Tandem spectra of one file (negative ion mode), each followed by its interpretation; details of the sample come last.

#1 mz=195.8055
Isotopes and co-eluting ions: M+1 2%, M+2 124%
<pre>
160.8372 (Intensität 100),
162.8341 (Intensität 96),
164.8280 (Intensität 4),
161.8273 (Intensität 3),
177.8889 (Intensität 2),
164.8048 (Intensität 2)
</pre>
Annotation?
Likely inorganic or metal-containing ion. Confidence 0.80. RT 12.2 min. Energy setting: 13.2.

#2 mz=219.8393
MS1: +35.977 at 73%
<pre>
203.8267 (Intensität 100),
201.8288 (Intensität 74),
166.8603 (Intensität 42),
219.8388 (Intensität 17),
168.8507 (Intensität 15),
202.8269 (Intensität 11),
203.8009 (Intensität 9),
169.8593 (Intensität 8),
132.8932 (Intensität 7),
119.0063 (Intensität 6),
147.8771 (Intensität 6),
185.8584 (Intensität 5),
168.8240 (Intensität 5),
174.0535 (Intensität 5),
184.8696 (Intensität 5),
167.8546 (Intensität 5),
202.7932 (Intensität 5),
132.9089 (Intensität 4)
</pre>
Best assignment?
Likely inorganic or metal-containing ion. Confidence 0.80. RT 12.2 min. Energy setting: 15.

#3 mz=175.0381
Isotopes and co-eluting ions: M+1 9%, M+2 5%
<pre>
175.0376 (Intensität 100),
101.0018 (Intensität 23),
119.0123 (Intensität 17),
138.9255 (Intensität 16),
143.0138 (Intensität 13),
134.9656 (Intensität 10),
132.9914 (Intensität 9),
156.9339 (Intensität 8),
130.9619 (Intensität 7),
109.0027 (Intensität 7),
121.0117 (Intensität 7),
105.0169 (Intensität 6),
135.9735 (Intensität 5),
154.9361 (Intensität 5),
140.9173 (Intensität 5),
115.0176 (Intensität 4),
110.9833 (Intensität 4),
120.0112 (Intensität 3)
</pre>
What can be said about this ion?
Tentative composition C10H7O3-. This scan alone may not settle the call. RT 12.2 min. Energy setting: 12.

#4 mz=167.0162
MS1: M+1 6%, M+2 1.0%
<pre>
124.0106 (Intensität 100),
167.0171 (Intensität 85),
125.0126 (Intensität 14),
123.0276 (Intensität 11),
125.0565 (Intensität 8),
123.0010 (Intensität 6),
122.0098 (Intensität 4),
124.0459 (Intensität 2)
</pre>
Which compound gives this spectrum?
Losses from the precursor: HNCO to 124.0106, CO2 to 123.0276. RT 12.3 min. Energy setting: 10.9.

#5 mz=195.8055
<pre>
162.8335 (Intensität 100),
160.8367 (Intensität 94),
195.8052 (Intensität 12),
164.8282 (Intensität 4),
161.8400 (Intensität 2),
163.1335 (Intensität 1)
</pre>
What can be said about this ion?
Likely inorganic or metal-containing ion. Confidence 0.80. RT 12.3 min. Energy setting: 13.2.

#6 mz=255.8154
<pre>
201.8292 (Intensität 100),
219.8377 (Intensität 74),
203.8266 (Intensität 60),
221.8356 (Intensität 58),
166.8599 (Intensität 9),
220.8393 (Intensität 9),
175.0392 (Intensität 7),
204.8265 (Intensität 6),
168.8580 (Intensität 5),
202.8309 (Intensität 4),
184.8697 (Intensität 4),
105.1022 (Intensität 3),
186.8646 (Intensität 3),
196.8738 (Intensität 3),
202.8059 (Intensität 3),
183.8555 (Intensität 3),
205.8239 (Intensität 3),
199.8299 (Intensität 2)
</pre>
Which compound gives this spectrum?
Likely inorganic or metal-containing ion. Confidence 0.80. RT 12.4 min. Energy setting: 18.

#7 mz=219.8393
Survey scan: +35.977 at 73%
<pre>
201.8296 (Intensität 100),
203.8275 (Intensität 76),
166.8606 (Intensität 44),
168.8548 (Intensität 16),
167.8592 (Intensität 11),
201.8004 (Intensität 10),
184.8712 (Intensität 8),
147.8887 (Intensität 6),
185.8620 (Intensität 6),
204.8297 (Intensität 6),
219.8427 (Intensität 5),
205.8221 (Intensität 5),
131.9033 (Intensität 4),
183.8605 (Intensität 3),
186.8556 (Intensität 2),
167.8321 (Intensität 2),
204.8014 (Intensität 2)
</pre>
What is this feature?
Likely inorganic or metal-containing ion. Confidence 0.80. RT 12.5 min. Energy setting: 15.

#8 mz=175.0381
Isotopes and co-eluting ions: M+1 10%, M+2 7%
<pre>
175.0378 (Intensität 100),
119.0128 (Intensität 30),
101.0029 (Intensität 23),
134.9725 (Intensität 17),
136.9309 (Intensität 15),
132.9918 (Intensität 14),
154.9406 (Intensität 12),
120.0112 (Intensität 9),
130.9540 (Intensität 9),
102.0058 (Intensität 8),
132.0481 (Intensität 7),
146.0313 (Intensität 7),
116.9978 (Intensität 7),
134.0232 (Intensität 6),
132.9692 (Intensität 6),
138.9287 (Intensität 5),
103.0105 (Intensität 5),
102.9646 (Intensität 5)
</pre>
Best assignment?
Tentative composition C10H7O3-. This scan alone may not settle the call. RT 12.5 min. Energy setting: 12.

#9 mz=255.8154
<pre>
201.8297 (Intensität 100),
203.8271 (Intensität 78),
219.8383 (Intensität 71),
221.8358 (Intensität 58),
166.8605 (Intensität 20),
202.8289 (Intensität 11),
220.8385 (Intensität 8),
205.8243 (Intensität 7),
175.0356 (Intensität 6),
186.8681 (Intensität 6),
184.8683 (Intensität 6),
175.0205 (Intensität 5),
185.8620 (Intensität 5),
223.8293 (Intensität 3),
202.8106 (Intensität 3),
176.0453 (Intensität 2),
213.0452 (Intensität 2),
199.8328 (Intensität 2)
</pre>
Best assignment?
Likely inorganic or metal-containing ion. Confidence 0.80. RT 12.6 min. Energy setting: 18.

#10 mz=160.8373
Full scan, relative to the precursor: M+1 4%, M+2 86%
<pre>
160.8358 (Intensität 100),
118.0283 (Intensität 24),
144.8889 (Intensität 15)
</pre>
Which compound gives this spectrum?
Likely inorganic or metal-containing ion. This scan alone may not settle the call. Confidence 0.76. RT 12.7 min. Energy setting: 10.4.

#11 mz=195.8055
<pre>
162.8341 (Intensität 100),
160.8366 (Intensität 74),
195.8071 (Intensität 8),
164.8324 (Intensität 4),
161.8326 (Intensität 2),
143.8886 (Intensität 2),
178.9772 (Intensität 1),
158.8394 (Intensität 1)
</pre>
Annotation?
Likely inorganic or metal-containing ion. Confidence 0.80. RT 12.7 min. Energy setting: 13.2.

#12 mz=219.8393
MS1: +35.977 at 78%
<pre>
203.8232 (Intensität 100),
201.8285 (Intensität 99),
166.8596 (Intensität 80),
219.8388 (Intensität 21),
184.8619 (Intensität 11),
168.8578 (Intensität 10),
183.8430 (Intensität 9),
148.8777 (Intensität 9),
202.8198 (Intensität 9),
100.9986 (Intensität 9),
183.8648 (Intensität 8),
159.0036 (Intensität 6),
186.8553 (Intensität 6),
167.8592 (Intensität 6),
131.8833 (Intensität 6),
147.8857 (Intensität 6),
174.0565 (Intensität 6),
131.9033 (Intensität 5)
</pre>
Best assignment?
Likely inorganic or metal-containing ion. Confidence 0.80. RT 12.7 min. Energy setting: 15.

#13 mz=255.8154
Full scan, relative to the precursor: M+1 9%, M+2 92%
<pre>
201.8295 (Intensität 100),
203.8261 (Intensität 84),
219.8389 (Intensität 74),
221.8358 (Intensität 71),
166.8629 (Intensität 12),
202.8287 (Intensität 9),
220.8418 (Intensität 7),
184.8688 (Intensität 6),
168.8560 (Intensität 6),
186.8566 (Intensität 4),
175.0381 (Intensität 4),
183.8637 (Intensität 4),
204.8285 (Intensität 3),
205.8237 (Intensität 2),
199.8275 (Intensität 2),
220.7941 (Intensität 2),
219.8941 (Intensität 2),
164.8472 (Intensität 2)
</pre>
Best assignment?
Likely inorganic or metal-containing ion. Confidence 0.80. RT 12.8 min. Energy setting: 18.

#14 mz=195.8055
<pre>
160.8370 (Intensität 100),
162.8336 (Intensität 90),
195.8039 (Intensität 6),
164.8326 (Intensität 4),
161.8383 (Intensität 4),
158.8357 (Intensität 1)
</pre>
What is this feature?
Likely inorganic or metal-containing ion. Confidence 0.80. RT 12.9 min. Energy setting: 13.2.

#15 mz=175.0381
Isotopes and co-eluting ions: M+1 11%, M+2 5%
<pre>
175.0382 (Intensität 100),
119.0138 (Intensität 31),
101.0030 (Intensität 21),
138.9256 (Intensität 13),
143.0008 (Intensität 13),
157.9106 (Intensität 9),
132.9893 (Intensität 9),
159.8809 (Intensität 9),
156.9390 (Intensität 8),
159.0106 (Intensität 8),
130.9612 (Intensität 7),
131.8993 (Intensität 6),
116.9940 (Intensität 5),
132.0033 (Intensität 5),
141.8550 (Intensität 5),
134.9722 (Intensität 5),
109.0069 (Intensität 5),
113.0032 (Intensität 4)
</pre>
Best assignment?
Composition C10H7O3-; not identified further. This scan alone may not settle the call. RT 12.9 min. Energy setting: 12.

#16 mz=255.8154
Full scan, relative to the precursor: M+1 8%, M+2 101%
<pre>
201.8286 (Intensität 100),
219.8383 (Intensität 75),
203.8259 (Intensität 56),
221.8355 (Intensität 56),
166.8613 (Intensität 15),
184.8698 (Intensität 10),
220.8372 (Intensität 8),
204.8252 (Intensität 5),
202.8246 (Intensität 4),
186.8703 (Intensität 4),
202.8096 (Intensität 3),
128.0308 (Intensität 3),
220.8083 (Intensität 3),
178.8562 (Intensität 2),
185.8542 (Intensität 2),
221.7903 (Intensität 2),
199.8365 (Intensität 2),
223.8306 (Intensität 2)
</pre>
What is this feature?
Likely inorganic or metal-containing ion. Confidence 0.80. RT 13.0 min. Energy setting: 18.

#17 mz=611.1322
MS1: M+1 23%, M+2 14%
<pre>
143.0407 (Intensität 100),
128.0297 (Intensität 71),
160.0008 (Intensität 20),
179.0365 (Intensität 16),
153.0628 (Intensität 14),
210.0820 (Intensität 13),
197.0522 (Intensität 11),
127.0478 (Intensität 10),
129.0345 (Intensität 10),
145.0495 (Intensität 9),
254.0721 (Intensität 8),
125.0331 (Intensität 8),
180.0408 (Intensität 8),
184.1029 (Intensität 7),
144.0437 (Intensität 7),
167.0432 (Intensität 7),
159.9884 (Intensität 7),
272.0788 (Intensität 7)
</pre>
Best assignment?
Unassigned. RT 13.0 min. Energy setting: 46.

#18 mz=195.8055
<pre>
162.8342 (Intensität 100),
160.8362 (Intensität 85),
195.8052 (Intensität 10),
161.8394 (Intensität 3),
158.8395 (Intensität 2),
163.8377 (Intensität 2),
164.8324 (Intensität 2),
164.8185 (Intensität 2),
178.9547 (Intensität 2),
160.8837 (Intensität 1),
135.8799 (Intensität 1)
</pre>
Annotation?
Likely inorganic or metal-containing ion. Confidence 0.80. RT 13.1 min. Energy setting: 13.2.

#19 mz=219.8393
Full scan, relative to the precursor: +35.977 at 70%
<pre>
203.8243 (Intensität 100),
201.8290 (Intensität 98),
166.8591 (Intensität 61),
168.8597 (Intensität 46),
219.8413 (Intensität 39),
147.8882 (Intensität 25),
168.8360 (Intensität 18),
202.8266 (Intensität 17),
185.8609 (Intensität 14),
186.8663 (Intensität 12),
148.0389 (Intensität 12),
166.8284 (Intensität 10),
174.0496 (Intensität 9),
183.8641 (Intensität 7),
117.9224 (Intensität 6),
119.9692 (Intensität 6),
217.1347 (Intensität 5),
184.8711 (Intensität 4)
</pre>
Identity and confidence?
Likely inorganic or metal-containing ion. Confidence 0.80. RT 13.1 min. Energy setting: 15.

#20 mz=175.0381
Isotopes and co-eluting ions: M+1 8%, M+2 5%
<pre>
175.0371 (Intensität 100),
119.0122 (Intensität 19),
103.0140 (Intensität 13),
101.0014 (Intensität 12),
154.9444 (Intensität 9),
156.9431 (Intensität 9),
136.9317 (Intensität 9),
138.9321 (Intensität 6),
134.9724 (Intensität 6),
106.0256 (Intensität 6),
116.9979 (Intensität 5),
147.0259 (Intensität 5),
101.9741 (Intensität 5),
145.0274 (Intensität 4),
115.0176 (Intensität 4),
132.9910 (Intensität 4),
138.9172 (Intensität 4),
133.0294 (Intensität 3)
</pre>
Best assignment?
Losses from the precursor: CH2O to 145.0274, C3H6 to 132.9910, C2H4O2 to 115.0176. RT 13.1 min. Energy setting: 12.

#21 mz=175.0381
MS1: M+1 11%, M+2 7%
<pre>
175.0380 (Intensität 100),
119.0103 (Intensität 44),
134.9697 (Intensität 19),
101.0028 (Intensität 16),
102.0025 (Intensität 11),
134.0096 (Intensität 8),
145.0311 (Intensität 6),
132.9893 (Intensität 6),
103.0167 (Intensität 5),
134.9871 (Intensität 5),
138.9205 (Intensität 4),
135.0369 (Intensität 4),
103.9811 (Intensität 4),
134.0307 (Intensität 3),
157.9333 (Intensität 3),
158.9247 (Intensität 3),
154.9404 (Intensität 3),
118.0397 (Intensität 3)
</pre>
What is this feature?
Composition C10H7O3-; not identified further. This scan alone may not settle the call. RT 13.3 min. Energy setting: 12.

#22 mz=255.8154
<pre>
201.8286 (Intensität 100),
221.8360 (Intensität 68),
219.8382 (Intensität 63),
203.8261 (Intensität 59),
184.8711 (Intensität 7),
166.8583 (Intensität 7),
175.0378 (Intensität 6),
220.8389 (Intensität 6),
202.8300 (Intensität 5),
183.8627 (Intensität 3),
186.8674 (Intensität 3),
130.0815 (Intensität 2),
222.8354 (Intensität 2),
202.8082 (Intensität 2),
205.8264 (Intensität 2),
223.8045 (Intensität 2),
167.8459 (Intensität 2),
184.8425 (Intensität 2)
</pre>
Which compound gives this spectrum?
Likely inorganic or metal-containing ion. Confidence 0.80. RT 13.3 min. Energy setting: 18.

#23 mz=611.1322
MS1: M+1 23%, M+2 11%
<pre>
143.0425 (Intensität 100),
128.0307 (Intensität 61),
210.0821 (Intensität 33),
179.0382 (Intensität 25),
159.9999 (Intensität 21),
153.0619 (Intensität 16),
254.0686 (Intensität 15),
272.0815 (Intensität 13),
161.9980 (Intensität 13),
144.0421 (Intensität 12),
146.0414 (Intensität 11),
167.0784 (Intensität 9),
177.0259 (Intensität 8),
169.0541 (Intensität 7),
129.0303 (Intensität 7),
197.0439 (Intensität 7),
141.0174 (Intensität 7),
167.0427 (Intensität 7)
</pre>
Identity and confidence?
No annotation. RT 13.3 min. Energy setting: 46.

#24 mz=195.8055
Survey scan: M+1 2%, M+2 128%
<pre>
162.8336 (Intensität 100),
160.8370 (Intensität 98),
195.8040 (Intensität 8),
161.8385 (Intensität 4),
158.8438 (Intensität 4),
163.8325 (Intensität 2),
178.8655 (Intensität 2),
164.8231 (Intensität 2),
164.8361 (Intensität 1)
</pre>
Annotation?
Likely inorganic or metal-containing ion. Confidence 0.80. RT 13.5 min. Energy setting: 13.2.

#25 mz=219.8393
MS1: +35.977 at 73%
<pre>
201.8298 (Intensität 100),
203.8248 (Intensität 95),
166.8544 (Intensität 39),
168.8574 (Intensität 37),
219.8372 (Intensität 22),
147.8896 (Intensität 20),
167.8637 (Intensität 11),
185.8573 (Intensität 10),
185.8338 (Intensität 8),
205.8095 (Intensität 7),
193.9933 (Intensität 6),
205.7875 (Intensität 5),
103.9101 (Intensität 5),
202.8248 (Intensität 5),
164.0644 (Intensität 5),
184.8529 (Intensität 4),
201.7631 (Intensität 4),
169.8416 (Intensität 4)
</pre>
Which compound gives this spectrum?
Likely inorganic or metal-containing ion. Confidence 0.80. RT 13.5 min. Energy setting: 15.

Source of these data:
Organism or sample type: Homo sapiens
Instrument: Agilent 6550 QTOF
Material: follicular fluid
Method: HILIC negative mode
Run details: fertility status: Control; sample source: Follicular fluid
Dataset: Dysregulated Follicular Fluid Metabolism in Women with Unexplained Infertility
